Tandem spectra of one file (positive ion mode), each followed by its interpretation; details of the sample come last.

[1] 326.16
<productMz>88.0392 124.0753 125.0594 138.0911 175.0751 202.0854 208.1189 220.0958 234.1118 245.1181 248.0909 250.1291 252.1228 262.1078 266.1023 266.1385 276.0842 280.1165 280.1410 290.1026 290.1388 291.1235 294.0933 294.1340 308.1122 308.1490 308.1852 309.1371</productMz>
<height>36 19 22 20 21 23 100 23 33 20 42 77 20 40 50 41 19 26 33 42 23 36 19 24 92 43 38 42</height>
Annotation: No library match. Formula: undetermined. Small ions: 138.0911 C8H12NO+, 125.0594 C7H9O2+, 124.0753 C7H10NO+, 88.0392 C3H6NO2+. Retention time: 222 s.

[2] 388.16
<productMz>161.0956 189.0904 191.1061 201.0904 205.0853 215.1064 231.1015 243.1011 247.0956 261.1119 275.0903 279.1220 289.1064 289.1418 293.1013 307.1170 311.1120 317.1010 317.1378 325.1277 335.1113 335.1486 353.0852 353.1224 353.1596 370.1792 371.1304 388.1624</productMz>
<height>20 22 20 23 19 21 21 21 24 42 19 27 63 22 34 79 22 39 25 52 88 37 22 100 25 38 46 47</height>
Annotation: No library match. Formula: undetermined. Retention time: 222 s.

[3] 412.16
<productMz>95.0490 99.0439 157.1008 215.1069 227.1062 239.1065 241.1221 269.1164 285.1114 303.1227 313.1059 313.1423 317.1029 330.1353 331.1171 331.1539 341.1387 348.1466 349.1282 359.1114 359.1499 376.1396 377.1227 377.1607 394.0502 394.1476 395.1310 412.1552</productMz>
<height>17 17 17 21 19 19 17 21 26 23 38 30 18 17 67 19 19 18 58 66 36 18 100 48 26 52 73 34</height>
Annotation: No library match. Formula: undetermined. Small ions: 157.1008 C12H13+, 99.0439 C5H7O2+, 95.0490 C6H7O+. Retention time: 222 s.
